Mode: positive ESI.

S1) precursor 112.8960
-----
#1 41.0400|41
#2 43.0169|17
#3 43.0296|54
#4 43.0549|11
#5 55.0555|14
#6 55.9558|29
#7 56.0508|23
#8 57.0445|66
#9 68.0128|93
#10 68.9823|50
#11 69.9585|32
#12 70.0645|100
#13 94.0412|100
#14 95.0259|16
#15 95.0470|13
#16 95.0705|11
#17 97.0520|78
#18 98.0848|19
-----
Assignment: Unassigned.

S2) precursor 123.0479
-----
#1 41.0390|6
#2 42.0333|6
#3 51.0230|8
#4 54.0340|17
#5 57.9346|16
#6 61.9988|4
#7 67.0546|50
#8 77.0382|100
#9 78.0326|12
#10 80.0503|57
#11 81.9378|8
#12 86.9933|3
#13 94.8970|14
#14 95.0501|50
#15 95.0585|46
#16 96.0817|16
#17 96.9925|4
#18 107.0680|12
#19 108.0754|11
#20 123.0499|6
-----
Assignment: Unassigned.

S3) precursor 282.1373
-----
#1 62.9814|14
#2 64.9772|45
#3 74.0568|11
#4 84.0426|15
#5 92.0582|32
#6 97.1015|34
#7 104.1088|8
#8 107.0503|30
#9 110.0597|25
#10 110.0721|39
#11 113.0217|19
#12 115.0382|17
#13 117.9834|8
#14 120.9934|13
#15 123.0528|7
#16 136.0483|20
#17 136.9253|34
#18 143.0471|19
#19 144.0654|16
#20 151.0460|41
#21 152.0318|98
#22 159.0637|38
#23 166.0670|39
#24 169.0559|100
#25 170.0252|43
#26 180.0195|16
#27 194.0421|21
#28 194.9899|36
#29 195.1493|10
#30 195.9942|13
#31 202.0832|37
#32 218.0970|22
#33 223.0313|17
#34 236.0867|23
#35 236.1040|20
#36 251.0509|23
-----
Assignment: Small ions: 97.1015 C7H13+.

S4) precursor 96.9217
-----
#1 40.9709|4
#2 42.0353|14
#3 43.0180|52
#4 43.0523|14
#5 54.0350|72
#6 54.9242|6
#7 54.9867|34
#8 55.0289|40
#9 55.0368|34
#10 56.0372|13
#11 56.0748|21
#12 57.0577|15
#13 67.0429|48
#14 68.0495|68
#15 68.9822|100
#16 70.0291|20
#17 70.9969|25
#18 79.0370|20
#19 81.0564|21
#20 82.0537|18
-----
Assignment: Unknown.

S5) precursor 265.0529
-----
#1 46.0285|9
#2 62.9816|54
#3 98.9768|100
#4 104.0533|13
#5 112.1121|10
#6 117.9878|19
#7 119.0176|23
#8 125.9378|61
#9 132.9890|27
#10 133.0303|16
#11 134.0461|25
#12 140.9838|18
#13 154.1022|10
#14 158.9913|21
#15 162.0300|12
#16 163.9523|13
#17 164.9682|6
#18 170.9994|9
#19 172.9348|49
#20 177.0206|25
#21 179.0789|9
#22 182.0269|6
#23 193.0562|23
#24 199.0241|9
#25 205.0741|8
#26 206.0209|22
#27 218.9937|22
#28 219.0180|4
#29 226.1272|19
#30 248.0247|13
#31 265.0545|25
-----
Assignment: Losses from the precursor: NH3 to 248.0247.

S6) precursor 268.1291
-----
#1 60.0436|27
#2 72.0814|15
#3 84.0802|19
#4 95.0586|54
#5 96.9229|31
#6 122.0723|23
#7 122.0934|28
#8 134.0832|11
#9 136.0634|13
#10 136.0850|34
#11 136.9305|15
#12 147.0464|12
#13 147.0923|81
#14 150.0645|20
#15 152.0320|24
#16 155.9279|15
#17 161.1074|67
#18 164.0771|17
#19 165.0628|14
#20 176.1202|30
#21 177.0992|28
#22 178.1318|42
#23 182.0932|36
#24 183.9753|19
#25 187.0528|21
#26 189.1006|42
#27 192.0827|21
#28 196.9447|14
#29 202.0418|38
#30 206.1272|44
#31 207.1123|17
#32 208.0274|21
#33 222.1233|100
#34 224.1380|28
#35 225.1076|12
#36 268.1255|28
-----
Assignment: Tentative composition C12H18N3O4+.
Peaks: 224.1380 C11H18N3O2+ (loss of CO2); 222.1233 C11H16N3O2+ (loss of CH2O2); 207.1123 C11H15N2O2+ (loss of CH3NO2); 206.1272 C11H16N3O+ (loss of CH2O3); 189.1006 C11H13N2O+ (loss of CH5NO3); 182.0932 C8H12N3O2+ (loss of C4H6O2); 161.1074 C10H13N2+ (loss of C2H5NO4); 147.0923 C9H11N2+ (loss of C3H7NO4); 136.0634 C7H8N2O+•; 134.0832 C8H10N2+•; 122.0934 C3H12N3O2+ (loss of C9H6O2); 84.0802 C5H10N+ (loss of C7H8N2O4); 72.0814 C4H10N+ (loss of C8H8N2O4); 60.0436 C2H6NO+

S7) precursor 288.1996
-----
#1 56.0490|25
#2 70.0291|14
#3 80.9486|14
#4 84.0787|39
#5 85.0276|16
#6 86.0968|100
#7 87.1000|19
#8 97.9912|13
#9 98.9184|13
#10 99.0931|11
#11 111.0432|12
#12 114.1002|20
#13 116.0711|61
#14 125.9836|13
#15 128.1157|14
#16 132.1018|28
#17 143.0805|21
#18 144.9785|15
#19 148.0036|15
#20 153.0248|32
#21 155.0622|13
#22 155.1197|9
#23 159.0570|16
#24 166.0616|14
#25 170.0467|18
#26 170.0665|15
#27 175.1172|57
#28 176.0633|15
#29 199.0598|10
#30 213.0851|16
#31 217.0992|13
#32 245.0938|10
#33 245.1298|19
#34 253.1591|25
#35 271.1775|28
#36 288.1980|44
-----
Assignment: Small ions: 116.0711 C5H10NO2+, 86.0968 C5H12N+, 70.0291 C3H4NO+, 56.0490 C3H6N+. Often a marker: 86.0968 (leucine or isoleucine immonium); isomers are possible.

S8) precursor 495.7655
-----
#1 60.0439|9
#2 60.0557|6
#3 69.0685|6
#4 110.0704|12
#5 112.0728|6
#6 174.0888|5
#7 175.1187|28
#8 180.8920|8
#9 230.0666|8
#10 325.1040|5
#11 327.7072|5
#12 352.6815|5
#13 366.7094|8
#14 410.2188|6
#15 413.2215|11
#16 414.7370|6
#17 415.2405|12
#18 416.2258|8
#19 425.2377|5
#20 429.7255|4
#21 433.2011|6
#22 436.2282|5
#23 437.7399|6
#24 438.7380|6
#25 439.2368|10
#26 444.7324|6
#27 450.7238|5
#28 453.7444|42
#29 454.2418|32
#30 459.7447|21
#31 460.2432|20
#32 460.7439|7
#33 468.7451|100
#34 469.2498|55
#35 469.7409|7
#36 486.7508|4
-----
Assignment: Losses from the precursor: 2 H2O to 459.7447. Small ions: 60.0439 C2H6NO+.

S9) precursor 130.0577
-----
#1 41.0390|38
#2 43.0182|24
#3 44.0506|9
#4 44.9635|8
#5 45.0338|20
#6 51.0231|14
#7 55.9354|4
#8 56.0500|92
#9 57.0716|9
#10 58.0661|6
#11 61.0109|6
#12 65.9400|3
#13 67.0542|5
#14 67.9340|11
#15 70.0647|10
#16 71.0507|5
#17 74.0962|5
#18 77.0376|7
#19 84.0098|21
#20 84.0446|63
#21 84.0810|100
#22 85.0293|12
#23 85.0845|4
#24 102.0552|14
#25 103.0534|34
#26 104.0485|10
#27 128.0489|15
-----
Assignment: Small ions: 84.0810 C5H10N+, 58.0661 C3H8N+, 56.0500 C3H6N+. Often a marker: 84.0810 (lysine or pipecolate immonium); isomers are possible.

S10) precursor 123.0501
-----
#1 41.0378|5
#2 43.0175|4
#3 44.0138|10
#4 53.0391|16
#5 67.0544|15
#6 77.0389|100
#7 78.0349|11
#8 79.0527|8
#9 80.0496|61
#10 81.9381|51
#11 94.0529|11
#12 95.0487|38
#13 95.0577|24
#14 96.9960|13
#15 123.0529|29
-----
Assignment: No confident match or formula.

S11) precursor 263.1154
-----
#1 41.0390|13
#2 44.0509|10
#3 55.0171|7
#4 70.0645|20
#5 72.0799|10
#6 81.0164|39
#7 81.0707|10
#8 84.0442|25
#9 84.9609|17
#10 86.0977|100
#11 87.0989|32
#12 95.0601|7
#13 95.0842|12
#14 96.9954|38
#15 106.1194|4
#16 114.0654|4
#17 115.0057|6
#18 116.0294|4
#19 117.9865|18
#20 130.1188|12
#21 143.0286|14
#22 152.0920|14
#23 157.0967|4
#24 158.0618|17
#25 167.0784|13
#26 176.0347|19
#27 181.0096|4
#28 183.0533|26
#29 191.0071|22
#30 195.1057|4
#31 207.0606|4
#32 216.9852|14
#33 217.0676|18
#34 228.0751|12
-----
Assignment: Small ions: 95.0601 C5H7N2+, 84.0442 C4H6NO+, 81.0707 C6H9+, 72.0799 C4H10N+, 70.0645 C4H8N+, 55.0171 C3H3O+, 41.0390 C3H5+. Often a marker: 84.0442 (glutamate or glutamine fragment), 70.0645 (proline immonium); isomers are possible.

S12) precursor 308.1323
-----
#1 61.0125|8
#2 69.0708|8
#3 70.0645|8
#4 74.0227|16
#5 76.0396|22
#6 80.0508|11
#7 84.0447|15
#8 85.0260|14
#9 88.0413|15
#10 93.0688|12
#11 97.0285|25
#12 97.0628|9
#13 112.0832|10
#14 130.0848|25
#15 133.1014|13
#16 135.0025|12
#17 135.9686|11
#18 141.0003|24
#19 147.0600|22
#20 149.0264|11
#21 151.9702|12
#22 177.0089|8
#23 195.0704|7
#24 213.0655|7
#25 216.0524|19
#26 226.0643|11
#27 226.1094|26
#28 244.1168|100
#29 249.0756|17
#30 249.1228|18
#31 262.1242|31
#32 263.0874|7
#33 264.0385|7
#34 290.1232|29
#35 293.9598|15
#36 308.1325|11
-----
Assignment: Losses from the precursor: CH2O2 + H2O to 244.1168. Small ions: 133.1014 C10H13+, 84.0447 C4H6NO+, 76.0396 C2H6NO2+, 74.0227 C2H4NO2+, 70.0645 C4H8N+, 69.0708 C5H9+. Often a marker: 84.0447 (glutamate or glutamine fragment); isomers are possible.

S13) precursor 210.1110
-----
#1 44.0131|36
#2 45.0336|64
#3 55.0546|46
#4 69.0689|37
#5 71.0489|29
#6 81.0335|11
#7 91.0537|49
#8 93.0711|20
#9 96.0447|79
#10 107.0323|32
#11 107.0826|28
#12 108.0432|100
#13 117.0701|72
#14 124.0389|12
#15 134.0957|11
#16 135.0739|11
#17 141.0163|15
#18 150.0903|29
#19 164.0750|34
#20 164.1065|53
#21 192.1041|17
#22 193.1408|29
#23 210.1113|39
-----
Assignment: Tentative composition C11H16NO3+. This spectrum alone may not be enough to confirm it.
Peaks: 210.1113 precursor; 164.1065 C10H14NO+ (loss of CH2O2); 150.0903 C9H12NO+ (loss of C2H4O2); 134.0957 C9H12N+ (loss of C2H4O3); 124.0389 C6H6NO2+ (loss of C5H10O); 117.0701 C9H9+ (loss of C2H7NO3); 108.0432 C6H6NO+ (loss of C5H10O2); 96.0447 C5H6NO+ (loss of C6H10O2); 91.0537 C7H7+ (loss of C4H9NO3); 81.0335 C5H5O+ (loss of C6H11NO2); 71.0489 C4H7O+ (loss of C7H9NO2); 69.0689 C5H9+ (loss of C6H7NO3); 55.0546 C4H7+ (loss of C7H9NO3); 45.0336 C2H5O+ (loss of C9H11NO2); 44.0131 CH2NO+ (loss of C10H14O2)

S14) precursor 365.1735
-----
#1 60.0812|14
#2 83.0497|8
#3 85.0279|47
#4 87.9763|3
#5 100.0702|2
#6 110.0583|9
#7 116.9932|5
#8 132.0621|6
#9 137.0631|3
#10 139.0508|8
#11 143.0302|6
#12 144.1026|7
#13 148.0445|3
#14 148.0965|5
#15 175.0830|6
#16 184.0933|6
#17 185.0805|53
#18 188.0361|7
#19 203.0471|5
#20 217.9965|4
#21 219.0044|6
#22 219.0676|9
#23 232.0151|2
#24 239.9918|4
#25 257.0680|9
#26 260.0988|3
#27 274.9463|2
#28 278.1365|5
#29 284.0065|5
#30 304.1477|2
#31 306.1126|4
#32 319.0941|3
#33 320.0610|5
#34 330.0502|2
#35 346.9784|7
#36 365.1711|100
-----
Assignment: Small ions: 148.0965 C6H14NO3+, 144.1026 C7H14NO2+, 85.0279 C4H5O2+, 83.0497 C5H7O+, 60.0812 C3H10N+. Often a marker: 85.0279 (the acylcarnitine marker); isomers are possible.

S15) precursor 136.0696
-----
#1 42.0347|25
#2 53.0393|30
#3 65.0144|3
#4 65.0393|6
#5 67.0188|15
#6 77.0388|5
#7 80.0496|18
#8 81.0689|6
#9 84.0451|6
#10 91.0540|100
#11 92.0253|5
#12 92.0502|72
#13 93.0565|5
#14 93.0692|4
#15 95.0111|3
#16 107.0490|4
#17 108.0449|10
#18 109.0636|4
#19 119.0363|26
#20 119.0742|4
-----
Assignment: No annotation.

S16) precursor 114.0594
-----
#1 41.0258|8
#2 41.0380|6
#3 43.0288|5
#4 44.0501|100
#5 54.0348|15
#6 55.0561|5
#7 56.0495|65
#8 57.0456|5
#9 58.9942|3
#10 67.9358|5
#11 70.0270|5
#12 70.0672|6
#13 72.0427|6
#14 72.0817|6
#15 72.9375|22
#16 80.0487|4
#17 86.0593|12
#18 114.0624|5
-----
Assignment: No annotation.

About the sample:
Organism or sample type: Homo sapiens
Mass spectrometer: 6545 Q-TOF LC/MS
Study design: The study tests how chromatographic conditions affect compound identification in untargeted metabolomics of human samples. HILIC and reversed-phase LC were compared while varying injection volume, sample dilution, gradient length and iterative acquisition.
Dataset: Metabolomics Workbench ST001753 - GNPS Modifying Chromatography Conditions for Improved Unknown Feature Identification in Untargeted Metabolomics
Keywords: GNPS
Repository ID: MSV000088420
